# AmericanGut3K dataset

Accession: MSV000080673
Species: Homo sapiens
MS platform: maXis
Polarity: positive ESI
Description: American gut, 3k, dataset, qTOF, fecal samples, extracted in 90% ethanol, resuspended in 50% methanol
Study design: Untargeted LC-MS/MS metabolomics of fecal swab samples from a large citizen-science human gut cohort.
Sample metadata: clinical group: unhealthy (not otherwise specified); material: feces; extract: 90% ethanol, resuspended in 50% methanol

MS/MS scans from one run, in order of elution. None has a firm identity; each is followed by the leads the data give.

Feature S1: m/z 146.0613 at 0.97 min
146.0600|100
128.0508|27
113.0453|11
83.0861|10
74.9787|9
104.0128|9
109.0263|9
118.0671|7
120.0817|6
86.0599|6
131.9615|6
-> Neutral losses: H2O to 128.0508, CO to 118.0671. Low-mass fragments fit 128.0508 C9H6N+, 86.0599 C4H8NO+, 83.0861 C6H11+.

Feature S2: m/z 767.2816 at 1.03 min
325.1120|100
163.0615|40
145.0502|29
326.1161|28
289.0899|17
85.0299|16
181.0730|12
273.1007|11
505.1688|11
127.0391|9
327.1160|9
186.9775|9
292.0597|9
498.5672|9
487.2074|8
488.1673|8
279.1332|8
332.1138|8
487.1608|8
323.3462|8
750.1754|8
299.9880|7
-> Best ion formula, uncertain: C29H51O23+. A better scan would help confirm this.

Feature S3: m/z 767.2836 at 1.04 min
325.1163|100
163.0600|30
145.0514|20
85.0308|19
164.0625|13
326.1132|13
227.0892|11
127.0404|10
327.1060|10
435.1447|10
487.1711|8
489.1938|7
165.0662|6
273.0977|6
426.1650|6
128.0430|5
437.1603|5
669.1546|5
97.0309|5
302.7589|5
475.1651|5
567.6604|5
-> Best ion formula, uncertain: C29H51O23+.
Assigned peaks: 127.0404 C6H7O3+ | 163.0600 C6H11O5+ | 273.0977 C12H17O7+ | 325.1163 C12H21O10+ | 475.1651 C17H31O15+ | 487.1711 C18H31O15+

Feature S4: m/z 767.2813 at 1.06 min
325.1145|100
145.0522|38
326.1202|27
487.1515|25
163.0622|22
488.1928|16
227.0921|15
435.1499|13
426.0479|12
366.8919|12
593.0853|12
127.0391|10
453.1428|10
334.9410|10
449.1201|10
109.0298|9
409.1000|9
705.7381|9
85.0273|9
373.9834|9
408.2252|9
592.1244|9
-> Best ion formula, uncertain: C29H51O23+.
Assigned peaks: 109.0298 C6H5O2+ | 127.0391 C6H7O3+ | 227.0921 C11H15O5+ | 325.1145 C12H21O10+ | 409.1000 C15H21O13+ | 435.1499 C18H27O12+ | 487.1515 C14H31O18+

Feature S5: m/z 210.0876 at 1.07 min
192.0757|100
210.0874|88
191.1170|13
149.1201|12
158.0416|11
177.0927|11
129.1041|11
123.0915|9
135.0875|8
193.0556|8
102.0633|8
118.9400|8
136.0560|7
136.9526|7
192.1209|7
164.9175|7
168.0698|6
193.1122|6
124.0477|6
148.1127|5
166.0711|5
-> Low-mass fragments fit 123.0915 C7H11N2+.

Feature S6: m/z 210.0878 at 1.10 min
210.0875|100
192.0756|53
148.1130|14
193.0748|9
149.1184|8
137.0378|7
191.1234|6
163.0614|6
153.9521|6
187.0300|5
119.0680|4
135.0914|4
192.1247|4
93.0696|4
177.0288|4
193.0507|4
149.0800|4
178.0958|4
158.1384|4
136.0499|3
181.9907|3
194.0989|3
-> Low-mass fragments fit 93.0696 C7H9+.

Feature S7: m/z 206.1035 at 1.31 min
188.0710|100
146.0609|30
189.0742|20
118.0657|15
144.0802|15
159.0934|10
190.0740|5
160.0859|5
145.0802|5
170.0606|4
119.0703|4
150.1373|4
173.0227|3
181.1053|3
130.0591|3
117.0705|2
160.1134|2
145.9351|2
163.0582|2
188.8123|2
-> Not annotated.

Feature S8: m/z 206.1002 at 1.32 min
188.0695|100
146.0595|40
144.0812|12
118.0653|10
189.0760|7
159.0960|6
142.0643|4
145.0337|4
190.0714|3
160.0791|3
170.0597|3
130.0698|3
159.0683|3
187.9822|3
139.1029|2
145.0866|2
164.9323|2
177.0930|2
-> Low-mass fragments fit 144.0812 C10H10N+, 118.0653 C8H8N+.

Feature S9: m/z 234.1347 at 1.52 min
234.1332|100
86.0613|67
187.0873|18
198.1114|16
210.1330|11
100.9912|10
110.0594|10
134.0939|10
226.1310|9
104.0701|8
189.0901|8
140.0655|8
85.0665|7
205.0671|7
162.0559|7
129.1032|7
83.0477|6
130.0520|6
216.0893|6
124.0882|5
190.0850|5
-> Tentatively Hopantenic acid, CC(C)(CO)C(O)C(=O)NCCCC(=O)O or a related isomer (C10H19NO5, [M+H]+).

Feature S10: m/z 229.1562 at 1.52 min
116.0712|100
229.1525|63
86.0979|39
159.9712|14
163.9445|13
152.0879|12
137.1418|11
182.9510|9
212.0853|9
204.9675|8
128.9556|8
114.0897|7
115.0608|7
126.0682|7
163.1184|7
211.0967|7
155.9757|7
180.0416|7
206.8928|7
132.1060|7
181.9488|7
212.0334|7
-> Low-mass fragments fit 116.0712 C5H10NO2+, 86.0979 C5H12N+.

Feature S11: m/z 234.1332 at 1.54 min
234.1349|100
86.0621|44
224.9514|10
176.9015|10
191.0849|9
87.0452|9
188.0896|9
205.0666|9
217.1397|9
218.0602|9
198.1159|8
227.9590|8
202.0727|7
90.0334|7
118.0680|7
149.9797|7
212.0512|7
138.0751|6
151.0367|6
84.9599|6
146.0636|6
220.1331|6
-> Best ion formula, uncertain: C10H20NO5+.

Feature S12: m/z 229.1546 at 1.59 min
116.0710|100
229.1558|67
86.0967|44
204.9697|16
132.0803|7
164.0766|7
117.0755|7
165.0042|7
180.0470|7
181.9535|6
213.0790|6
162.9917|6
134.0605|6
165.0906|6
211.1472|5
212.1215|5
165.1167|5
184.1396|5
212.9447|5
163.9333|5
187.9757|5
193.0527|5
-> C11H21N2O3+; most likely C11H20N2O3 as [M+H]+. No structure assigned. A better scan would help confirm this.
Assigned peaks: 86.0967 C5H12N+ | 116.0710 C5H10NO2+ | 134.0605 C8H8NO+ | 229.1558 C11H21N2O3+ precursor
Structure candidates for C11H20N2O3 [M+H]+, most likely first: H-Ile-Pro-OH, CCC(C)C(N)C(=O)N1CCCC1C(=O)O 9% | Leucylproline, CC(C)CC(N)C(=O)N1CCCC1C(=O)O 7% | not listed 84%

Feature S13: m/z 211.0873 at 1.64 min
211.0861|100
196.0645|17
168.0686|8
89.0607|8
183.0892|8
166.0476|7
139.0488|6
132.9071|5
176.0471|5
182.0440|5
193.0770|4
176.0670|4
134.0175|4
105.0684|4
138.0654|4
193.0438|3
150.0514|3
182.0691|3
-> C13H11N2O+; most likely C13H10N2O as [M+H]+. No structure assigned.

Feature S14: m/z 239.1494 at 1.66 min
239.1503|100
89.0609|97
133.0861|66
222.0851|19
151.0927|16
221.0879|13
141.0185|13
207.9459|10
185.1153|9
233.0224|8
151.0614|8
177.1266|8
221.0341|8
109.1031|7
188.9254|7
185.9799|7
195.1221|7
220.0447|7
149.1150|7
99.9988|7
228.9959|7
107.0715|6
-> [M+H]+ of C10H22O6; best candidate, uncertain: pentaethylene glycol, OCCOCCOCCOCCOCCO.
Assigned peaks: 89.0609 C4H9O2+ | 107.0715 C4H11O3+ | 151.0614 C5H11O5+ | 239.1503 C10H23O6+ precursor
Structure candidates for C10H22O6 [M+H]+, most likely first: pentaethylene glycol, OCCOCCOCCOCCOCCO 52% | not listed 48%

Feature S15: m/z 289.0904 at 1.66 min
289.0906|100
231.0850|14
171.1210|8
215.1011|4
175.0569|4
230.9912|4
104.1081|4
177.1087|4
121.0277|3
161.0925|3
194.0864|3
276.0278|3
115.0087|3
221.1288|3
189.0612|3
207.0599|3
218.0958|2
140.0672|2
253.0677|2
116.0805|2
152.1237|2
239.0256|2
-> Best ion formula, uncertain: C10H18NaO8+. This ion alone may not settle the call.

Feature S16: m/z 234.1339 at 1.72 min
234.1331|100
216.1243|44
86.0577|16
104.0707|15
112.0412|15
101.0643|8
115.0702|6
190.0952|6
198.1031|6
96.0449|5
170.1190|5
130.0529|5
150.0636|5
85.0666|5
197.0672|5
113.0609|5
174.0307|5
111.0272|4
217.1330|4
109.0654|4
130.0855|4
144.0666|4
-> [M+H]+ of C10H19NO5; best candidate, uncertain: Hopantenic acid, CC(C)(CO)C(O)C(=O)NCCCC(=O)O.

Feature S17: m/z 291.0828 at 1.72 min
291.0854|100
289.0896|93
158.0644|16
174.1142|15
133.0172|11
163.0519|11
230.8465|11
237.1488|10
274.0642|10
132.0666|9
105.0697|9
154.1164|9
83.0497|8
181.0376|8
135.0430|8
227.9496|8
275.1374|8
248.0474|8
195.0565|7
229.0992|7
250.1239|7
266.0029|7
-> Low-mass fragments fit 132.0666 C5H10NO3+, 105.0697 C8H9+.

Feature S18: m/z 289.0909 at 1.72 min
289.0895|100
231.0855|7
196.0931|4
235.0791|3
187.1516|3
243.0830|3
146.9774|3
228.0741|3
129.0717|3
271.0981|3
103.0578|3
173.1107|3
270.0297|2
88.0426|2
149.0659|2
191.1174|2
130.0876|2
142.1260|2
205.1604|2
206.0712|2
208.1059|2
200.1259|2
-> Low-mass fragments fit 130.0876 C6H12NO2+.

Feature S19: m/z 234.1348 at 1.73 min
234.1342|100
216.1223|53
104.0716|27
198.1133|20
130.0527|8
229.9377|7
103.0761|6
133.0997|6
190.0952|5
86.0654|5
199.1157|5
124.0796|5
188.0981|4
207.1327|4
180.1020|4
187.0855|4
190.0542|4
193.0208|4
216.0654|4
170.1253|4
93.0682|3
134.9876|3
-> Composition C10H20NO5+; not identified further. A better scan would help confirm this.

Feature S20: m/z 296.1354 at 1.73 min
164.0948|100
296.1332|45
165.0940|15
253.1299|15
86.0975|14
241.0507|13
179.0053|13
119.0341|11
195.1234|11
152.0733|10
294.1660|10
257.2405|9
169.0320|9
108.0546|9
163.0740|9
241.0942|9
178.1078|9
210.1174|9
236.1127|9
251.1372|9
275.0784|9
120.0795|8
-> Best ion formula, uncertain: C12H18N5O4+.
Assigned peaks: 86.0975 C5H12N+ | 119.0341 C4H7O4+ | 241.0942 C9H13N4O4+ | 253.1299 C11H17N4O3+ | 296.1332 C12H18N5O4+ precursor
Structure candidates for C12H17N5O4 [M+H]+, most likely first: N6,N6-Dimethyladenosine, CN(C)c1ncnc2c1ncn2C1OC(CO)C(O)C1O 26% | not listed 74%

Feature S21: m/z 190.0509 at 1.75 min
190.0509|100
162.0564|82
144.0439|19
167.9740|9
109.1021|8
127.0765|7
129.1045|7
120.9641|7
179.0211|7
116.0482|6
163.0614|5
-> [M+H]+ of C10H7NO3; best candidate, uncertain: Kynurenic acid, O=C(O)c1cc(=O)c2ccccc2[nH]1. A better scan would help confirm this.
Assigned peaks: 162.0564 C9H8NO2+ | 190.0509 C10H8NO3+ precursor
Structure candidates for C10H7NO3 [M+H]+, most likely first: Kynurenic acid, O=C(O)c1cc(=O)c2ccccc2[nH]1 53% | 8-hydroxy-2-quinolinecarboxylic acid, O=C(O)c1ccc2cccc(O)c2n1 10% | not listed 37%

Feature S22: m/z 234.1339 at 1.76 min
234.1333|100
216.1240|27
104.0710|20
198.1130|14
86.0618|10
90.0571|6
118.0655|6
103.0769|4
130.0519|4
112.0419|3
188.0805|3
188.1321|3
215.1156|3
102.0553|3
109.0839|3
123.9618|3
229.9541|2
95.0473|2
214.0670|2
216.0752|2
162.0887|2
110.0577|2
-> Tentatively Hopantenic acid, CC(C)(CO)C(O)C(=O)NCCCC(=O)O or a related isomer (C10H19NO5, [M+H]+).
Assigned peaks: 102.0553 C4H8NO2+ | 104.0710 C4H10NO2+ | 118.0655 C8H8N+ | 198.1130 C10H16NO3+ | 216.1240 C10H18NO4+ | 234.1333 C10H20NO5+ precursor
Structure candidates for C10H19NO5 [M+H]+, most likely first: Hopantenic acid, CC(C)(CO)C(O)C(=O)NCCCC(=O)O 35% | not listed 65%
